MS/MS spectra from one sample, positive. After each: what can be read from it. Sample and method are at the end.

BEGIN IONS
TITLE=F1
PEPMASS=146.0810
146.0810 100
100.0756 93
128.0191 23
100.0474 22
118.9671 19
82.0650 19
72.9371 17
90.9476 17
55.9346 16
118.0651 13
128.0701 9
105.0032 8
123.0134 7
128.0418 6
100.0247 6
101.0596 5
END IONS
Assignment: Likely formula C6H11NO3 ([M+H]+, ion C6H12NO3+). Observed at 11 s.

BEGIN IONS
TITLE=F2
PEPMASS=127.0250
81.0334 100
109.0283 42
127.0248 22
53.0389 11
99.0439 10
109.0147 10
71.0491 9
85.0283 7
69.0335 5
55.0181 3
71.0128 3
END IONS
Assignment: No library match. No confident formula. Fragments with one fitting formula: 85.0283 C4H5O2+, 81.0334 C5H5O+, 69.0335 C4H5O+, 53.0389 C4H5+. Observed at 93 s.

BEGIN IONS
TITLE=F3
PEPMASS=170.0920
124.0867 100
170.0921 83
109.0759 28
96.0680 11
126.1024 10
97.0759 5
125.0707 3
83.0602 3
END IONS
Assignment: [M+H]+ of C7H11N3O2, probably 1-Methyl-L-histidine, Cn1cnc(CC(N)C(=O)O)c1. Observed at 90 s.
Chance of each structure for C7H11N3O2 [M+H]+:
0.78 1-Methyl-L-histidine, Cn1cnc(CC(N)C(=O)O)c1
0.04 3-methylhistidine, Cn1cncc1CC(N)C(=O)O
0.18 none of these
Peaks:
170.0921 = precursor
126.1024 = C6H12N3+ loss of CO2
124.0867 = C6H10N3+ loss of CH2O2
109.0759 = C6H9N2+ loss of CH3NO2
97.0759 = C5H9N2+ from *Cc1cn(C)cn1

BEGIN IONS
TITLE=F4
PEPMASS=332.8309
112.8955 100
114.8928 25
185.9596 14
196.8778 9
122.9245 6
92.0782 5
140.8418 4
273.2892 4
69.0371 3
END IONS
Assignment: Likely inorganic or metal-containing ion. Observed at 89 s.

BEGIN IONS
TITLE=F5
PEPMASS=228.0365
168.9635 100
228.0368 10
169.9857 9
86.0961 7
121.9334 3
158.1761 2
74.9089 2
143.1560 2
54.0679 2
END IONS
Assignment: Likely inorganic or metal-containing ion. Observed at 90 s.

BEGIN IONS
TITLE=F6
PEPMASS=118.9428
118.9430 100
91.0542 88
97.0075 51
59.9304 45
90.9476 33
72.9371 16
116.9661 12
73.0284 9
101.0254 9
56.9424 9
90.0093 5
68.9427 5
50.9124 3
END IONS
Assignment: Likely inorganic or metal-containing ion. Observed at 70 s.

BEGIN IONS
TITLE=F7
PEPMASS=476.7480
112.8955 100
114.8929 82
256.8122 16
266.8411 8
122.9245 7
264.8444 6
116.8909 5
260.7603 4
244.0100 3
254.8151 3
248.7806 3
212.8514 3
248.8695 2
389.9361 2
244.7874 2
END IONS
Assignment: Likely inorganic or metal-containing ion. Observed at 89 s.

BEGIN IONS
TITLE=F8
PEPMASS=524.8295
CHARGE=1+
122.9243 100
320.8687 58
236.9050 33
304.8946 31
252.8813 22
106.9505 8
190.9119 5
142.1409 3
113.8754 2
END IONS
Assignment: Likely inorganic or metal-containing ion. Observed at 83 s.

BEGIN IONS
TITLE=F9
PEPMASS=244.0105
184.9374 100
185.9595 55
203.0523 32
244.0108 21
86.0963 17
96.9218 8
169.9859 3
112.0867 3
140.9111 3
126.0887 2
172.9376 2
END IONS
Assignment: Likely inorganic or metal-containing ion. Observed at 90 s.

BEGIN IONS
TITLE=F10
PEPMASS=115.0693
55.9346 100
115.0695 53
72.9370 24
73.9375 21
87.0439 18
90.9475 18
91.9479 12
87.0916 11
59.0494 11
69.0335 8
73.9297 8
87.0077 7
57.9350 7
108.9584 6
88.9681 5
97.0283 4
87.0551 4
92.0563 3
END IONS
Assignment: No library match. No confident formula. Observed at 11 s.

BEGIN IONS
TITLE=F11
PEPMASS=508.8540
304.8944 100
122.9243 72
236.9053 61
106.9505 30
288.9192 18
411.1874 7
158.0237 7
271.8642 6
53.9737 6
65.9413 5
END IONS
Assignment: Likely inorganic or metal-containing ion. Observed at 83 s.

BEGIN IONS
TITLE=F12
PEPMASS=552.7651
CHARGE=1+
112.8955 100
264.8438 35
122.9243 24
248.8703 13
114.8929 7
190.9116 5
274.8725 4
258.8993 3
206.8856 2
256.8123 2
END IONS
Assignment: Likely inorganic or metal-containing ion. Observed at 87 s.

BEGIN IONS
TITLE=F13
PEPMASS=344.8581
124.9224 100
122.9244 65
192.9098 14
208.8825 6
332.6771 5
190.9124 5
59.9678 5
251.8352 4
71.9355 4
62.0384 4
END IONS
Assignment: Likely inorganic or metal-containing ion. Observed at 84 s.

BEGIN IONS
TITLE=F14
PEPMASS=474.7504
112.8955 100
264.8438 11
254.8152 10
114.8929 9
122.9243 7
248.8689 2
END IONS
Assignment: Likely inorganic or metal-containing ion. Observed at 88 s.

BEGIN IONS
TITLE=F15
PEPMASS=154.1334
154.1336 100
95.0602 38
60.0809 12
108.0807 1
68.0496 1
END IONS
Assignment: Tentatively 2-(1H-imidazol-5-yl)ethyl-trimethylazanium, C[N+](C)(C)CCc1cnc[nH]1 (C8H16N3, [M]+). Observed at 91 s.
Chance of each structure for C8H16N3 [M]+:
0.64 2-(1H-imidazol-5-yl)ethyl-trimethylazanium, C[N+](C)(C)CCc1cnc[nH]1
0.36 none of these
Peaks:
154.1336 = precursor
95.0602 = C5H7N2+ loss of C3H9N
60.0809 = C3H10N+ loss of C5H6N2

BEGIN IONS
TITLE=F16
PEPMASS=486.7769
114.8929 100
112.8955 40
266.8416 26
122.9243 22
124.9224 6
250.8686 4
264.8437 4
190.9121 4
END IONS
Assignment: Likely inorganic or metal-containing ion. Observed at 87 s.

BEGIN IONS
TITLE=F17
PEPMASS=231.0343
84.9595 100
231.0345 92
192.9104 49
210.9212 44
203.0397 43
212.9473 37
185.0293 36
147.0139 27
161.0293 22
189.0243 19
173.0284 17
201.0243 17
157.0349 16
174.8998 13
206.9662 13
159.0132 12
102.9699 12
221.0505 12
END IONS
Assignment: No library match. No confident formula. Mass differences fit CO to 203.0397, CH2O to 201.0243, C2H2O to 189.0243, CH2O2 to 185.0293. Observed at 79 s.

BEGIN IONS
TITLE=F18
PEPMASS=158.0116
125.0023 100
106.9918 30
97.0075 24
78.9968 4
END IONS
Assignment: Probably not a sample metabolite as such: calcium adduct ion, CaC4H8NO3+. Observed at 80 s.

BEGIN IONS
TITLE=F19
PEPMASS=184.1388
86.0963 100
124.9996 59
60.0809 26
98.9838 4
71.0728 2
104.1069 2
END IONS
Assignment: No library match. No confident formula. Observed at 92 s.

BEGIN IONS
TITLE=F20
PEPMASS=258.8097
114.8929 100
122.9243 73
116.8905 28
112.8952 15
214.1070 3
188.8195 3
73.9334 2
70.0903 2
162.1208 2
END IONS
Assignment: Likely inorganic or metal-containing ion. Observed at 89 s.

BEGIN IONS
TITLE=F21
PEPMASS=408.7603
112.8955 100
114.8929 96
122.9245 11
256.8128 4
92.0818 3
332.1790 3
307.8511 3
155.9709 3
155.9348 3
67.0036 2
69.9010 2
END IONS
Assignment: Likely inorganic or metal-containing ion. Observed at 88 s.

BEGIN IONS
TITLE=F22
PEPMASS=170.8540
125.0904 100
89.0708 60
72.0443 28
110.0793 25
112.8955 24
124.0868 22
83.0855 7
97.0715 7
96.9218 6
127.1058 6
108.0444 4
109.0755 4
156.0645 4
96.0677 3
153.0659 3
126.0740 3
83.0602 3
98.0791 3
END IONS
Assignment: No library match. No confident formula. Observed at 90 s.

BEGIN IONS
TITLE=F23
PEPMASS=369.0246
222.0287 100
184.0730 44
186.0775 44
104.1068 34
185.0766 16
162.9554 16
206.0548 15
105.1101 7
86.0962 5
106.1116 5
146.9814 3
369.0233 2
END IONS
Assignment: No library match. No confident formula. Fragments with one fitting formula: 104.1068 C5H14NO+, 86.0962 C5H12N+. Often a marker: 104.1068 (choline); isomers are possible. Observed at 91 s.

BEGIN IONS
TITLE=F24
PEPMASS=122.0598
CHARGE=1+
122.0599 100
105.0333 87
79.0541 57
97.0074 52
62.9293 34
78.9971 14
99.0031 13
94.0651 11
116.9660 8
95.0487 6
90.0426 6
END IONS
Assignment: Tentatively Benzamide, NC(=O)c1ccccc1 or a related isomer (C7H7NO, [M+H]+). Observed at 60 s.
Chance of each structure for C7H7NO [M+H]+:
0.33 Benzamide, NC(=O)c1ccccc1
0.17 4-azatricyclo[3.3.0.02,8]oct-6-en-3-one, O=C1NC2C=CC3C1C23
0.07 2-azabicyclo[2.2.2]octa-5,7-dien-3-one, O=C1NC2C=CC1C=C2
0.03 5-isocyanatocyclohexa-1,3-diene, O=C=NC1C=CC=CC1
0.40 none of these
Peaks:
122.0599 = precursor
105.0333 = C7H5O+ loss of NH3
95.0487 = C6H7O+ loss of HCN
94.0651 = C6H8N+ loss of CO
79.0541 = C6H7+ loss of HNCO

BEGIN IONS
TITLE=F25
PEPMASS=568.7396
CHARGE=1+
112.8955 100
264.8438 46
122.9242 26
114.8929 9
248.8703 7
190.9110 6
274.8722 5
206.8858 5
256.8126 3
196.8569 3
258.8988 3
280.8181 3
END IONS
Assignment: Likely inorganic or metal-containing ion. Observed at 88 s.

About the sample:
Sample origin: Homo sapiens
Preparation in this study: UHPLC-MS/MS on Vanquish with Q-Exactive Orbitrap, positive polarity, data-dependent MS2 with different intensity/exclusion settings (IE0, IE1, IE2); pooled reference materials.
Material: breast milk
Method: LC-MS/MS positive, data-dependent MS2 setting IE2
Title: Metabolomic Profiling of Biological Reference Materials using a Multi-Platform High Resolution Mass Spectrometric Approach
Keywords: Metabolomics, Biofluid
